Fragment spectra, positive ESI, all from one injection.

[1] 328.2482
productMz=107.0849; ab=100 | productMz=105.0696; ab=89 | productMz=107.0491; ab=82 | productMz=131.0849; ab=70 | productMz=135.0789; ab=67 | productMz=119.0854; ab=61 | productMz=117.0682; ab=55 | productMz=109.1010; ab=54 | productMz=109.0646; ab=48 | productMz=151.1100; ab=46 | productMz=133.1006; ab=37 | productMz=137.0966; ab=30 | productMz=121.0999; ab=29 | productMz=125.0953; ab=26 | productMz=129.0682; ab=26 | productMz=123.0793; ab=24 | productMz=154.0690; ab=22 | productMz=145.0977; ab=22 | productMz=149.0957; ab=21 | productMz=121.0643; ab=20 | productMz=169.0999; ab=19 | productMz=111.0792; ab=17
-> Ion C18H34NO4+, likely [M+NH4]+ of C18H30O4; structure open. Elutes at 11.0 min.
Peak assignments: 169.0999 C13H13+; 151.1100 C10H15O+; 149.0957 C10H13O+; 135.0789 C9H11O+; 131.0849 C10H11+; 125.0953 C8H13O+; 123.0793 C8H11O+; 121.0643 C8H9O+; 119.0854 C9H11+; 111.0792 C7H11O+; 109.1010 C8H13+; 109.0646 C7H9O+; 107.0849 C8H11+; 107.0491 C7H7O+; 105.0696 C8H9+

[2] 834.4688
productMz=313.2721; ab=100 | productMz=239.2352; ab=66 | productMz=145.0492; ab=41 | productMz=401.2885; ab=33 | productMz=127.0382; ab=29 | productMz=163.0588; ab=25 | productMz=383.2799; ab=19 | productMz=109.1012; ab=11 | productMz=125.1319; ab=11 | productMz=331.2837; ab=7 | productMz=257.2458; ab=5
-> Ion C37H72NO19+, likely [M+NH4]+ of C37H68O19; structure open. Class: Glycerolipids. This scan alone may not settle the call. Elutes at 11.0 min.
Peak assignments: 401.2885 C22H41O6+; 383.2799 C25H37NO2+•; 331.2837 C19H39O4+; 313.2721 C19H37O3+; 257.2458 C16H33O2+; 239.2352 C16H31O+; 163.0588 C6H11O5+; 145.0492 C6H9O4+; 127.0382 C6H7O3+; 125.1319 C9H17+; 109.1012 C8H13+

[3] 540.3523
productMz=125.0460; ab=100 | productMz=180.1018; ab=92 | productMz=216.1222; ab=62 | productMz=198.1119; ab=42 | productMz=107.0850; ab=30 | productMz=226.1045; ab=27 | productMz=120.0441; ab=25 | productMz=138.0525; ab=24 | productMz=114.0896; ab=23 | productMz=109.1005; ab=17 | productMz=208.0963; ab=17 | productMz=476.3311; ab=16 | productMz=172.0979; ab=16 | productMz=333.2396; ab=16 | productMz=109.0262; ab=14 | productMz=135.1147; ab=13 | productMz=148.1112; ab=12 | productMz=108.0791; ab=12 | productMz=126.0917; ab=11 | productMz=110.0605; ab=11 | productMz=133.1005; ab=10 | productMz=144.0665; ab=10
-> Low-mass fragments fit 148.1112 C10H14N+, 109.1005 C8H13+, 107.0850 C8H11+. No confident formula. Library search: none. Elutes at 11.0 min.

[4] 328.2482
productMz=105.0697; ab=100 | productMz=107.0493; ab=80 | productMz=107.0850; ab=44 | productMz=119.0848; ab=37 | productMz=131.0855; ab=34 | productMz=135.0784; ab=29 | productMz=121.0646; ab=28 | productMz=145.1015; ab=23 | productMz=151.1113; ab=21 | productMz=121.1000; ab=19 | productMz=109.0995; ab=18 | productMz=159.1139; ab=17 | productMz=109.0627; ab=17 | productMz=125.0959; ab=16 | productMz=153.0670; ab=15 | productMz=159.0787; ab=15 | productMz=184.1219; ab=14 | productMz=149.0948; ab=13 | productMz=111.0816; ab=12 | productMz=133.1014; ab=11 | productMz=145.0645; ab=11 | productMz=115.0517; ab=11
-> Ion formula probably C18H34NO4+. This scan alone may not settle the call. Elutes at 11.0 min.
Peak assignments: 159.0787 C11H11O+; 151.1113 C10H15O+; 149.0948 C10H13O+; 145.0645 C10H9O+; 131.0855 C10H11+; 125.0959 C8H13O+; 121.0646 C8H9O+; 119.0848 C9H11+; 107.0850 C8H11+; 107.0493 C7H7O+; 105.0697 C8H9+

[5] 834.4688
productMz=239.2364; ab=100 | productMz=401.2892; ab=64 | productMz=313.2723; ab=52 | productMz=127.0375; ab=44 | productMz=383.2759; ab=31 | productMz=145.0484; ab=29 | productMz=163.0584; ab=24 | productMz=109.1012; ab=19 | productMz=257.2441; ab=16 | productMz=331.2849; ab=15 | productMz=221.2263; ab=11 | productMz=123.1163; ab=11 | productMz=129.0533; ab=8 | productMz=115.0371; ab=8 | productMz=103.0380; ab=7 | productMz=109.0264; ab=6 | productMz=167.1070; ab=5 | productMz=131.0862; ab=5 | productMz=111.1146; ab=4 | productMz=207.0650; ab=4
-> Ion C37H72NO19+, likely [M+NH4]+ of C37H68O19; structure open. This scan alone may not settle the call. Elutes at 11.0 min.
Peak assignments: 401.2892 C22H41O6+; 383.2759 C22H39O5+; 331.2849 C22H37NO+•; 313.2723 C19H37O3+; 239.2364 C16H31O+; 207.0650 C11H11O4+; 163.0584 C6H11O5+; 145.0484 C6H9O4+; 129.0533 C6H9O3+; 127.0375 C6H7O3+; 123.1163 C9H15+; 109.1012 C8H13+; 103.0380 C4H7O3+

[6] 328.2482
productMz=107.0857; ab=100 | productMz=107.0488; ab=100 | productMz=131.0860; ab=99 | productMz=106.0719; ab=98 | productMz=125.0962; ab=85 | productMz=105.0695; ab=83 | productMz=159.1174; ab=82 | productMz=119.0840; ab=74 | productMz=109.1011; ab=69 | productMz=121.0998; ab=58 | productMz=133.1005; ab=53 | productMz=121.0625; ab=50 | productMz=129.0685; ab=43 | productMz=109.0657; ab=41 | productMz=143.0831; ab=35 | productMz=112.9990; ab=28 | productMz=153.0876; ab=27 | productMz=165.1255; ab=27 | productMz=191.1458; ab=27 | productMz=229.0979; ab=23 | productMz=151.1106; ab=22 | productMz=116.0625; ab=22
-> Ion formula probably C18H34NO4+. This scan alone may not settle the call. Elutes at 11.1 min.
Peak assignments: 151.1106 C10H15O+; 129.0685 C10H9+; 125.0962 C8H13O+; 119.0840 C9H11+; 109.1011 C8H13+; 107.0857 C8H11+; 107.0488 C7H7O+; 105.0695 C8H9+

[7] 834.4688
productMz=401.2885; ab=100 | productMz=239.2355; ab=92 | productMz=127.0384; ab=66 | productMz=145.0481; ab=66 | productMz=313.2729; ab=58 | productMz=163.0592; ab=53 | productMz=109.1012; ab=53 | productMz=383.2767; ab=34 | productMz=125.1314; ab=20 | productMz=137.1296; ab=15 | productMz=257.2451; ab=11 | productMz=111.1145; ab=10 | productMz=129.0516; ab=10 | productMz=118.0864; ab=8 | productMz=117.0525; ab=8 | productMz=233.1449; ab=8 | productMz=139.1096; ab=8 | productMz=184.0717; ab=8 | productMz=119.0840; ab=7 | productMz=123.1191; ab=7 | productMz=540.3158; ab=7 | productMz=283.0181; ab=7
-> Ion C37H72NO19+, likely [M+NH4]+ of C37H68O19; structure open. This scan alone may not settle the call. Elutes at 11.1 min.
Peak assignments: 401.2885 C22H41O6+; 383.2767 C22H39O5+; 313.2729 C19H37O3+; 239.2355 C16H31O+; 163.0592 C6H11O5+; 145.0481 C6H9O4+; 127.0384 C6H7O3+; 125.1314 C9H17+; 119.0840 C9H11+; 109.1012 C8H13+

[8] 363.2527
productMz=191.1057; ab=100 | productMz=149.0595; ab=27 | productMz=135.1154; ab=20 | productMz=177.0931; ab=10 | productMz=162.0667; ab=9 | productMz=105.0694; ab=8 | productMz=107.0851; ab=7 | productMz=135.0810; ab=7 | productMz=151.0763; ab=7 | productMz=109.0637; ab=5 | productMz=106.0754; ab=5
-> Ion formula probably C22H35O4+. Elutes at 11.1 min.
Peak assignments: 191.1057 C12H15O2+; 149.0595 C9H9O2+; 135.1154 C10H15+; 109.0637 C7H9O+; 107.0851 C8H11+; 105.0694 C8H9+

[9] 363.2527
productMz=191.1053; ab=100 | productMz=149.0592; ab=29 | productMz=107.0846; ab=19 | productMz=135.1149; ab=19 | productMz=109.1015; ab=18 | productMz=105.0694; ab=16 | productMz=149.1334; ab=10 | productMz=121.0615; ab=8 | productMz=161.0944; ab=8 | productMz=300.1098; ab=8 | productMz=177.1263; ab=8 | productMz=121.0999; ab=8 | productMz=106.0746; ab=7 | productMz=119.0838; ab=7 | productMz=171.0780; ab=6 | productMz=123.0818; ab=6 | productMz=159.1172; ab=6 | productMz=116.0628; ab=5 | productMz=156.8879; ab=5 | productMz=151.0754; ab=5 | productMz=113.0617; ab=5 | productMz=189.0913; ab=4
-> Ion formula probably C22H35O4+. Elutes at 11.1 min.
Peak assignments: 191.1053 C12H15O2+; 177.1263 C12H17O+; 161.0944 C11H13O+; 151.0754 C9H11O2+; 149.0592 C9H9O2+; 109.1015 C8H13+; 107.0846 C8H11+; 105.0694 C8H9+

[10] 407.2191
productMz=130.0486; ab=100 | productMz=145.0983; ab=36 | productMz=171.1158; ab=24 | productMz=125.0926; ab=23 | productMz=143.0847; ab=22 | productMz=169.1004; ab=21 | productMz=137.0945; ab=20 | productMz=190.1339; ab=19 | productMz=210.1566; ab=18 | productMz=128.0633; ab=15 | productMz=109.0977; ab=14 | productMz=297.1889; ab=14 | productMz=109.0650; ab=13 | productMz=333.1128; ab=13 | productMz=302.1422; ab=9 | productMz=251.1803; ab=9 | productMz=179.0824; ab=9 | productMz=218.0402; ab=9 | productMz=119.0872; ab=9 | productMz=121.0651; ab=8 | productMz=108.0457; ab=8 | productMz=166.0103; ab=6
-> Low-mass fragments fit 171.1158 C13H15+, 169.1004 C13H13+, 143.0847 C11H11+. No confident formula. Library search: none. Elutes at 11.1 min.

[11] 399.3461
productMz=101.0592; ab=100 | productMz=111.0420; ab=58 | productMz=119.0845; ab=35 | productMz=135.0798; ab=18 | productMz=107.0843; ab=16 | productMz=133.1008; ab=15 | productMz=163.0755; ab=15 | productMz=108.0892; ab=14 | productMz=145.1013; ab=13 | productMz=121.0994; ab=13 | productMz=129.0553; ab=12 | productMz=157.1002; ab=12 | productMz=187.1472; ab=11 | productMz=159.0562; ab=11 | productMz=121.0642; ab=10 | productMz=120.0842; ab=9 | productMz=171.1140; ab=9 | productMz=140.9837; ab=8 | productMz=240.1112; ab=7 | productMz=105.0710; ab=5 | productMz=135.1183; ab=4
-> Ion C24H47O4+, likely [M+H]+ of C24H46O4; structure open. Class: Fatty Acyls. Elutes at 11.2 min.
Candidates for C24H46O4 [M+H]+, with the chance of each: 0.09 bis(7-methyloctyl) hexanedioate, CC(C)CCCCCCOC(=O)CCCCC(=O)OCCCCCCC(C)C; 0.05 6-octadecoxy-6-oxohexanoic acid, CCCCCCCCCCCCCCCCCCOC(=O)CCCCC(=O)O; 0.04 dinonyl hexanedioate, CCCCCCCCCOC(=O)CCCCC(=O)OCCCCCCCCC; 0.82 not listed
Peak assignments: 187.1472 C14H19+; 157.1002 C12H13+; 145.1013 C11H13+; 135.0798 C9H11O+; 121.0642 C8H9O+; 119.0845 C9H11+; 107.0843 C8H11+; 101.0592 C5H9O2+

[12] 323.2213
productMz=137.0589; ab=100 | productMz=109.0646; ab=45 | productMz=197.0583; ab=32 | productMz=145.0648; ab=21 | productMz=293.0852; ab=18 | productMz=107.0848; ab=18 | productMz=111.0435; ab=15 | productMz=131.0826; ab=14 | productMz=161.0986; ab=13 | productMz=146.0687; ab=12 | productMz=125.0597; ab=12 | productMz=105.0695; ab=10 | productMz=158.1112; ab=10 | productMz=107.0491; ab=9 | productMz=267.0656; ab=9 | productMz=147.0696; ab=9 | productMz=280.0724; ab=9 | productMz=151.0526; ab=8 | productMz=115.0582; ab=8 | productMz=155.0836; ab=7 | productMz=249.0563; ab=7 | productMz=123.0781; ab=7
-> Ion C19H31O4+, likely [M+H]+ of C19H30O4; structure open. Elutes at 11.2 min.
Candidates for C19H30O4 [M+H]+, with the chance of each: 0.23 8-Gingerol, CCCCCCCC(O)CC(=O)CCc1ccc(O)c(OC)c1; 0.17 Rapanone, CCCCCCCCCCCCCC1=C(O)C(=O)C=C(O)C1=O; 0.60 not listed
Peak assignments: 151.0526 C12H7+; 145.0648 C10H9O+; 137.0589 C8H9O2+; 125.0597 C7H9O2+; 111.0435 C6H7O2+; 109.0646 C7H9O+; 107.0848 C8H11+; 107.0491 C7H7O+; 105.0695 C8H9+

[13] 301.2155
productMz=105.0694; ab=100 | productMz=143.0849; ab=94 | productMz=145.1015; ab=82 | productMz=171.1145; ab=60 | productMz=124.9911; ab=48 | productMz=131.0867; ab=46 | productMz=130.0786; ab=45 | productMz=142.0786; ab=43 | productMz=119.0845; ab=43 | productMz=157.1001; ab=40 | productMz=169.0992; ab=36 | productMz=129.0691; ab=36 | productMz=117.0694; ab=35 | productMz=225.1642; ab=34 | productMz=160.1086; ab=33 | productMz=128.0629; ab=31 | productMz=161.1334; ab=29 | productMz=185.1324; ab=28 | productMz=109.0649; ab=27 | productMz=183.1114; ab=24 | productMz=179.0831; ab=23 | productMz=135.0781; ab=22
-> The ion is C20H29O2+. Elutes at 11.2 min.

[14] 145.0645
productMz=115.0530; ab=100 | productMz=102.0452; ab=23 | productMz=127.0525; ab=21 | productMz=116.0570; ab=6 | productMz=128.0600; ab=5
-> Ion C10H9O+, likely [M+H]+ of C10H8O; structure open. Elutes at 11.2 min.
Peak assignments: 115.0530 C9H7+ (loss of CH2O); 102.0452 C8H6+•

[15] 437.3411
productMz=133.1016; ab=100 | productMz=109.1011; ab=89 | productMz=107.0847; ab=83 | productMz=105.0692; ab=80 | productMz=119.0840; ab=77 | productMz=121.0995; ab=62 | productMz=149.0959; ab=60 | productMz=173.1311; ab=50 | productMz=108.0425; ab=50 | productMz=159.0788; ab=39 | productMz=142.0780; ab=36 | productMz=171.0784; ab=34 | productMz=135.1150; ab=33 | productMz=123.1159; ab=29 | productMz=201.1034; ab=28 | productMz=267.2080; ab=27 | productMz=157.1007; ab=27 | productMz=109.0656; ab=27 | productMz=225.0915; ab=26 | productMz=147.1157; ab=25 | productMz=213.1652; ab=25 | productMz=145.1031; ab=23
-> Ion formula probably C30H45O2+. Elutes at 11.2 min.

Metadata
Organism or sample type: Oldenlandia diffusa
MS platform: 6545 Q-TOF LC/MS
Preparation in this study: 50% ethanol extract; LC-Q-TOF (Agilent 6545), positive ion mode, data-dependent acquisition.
This injection: material: herbal medicine (traditional Chinese medicine) extract; extract: 50% ethanol
Study: TCM BHSSC 50% EtOH extract Positive ion data
Keywords: TCM, 50% EtOH extract
Repository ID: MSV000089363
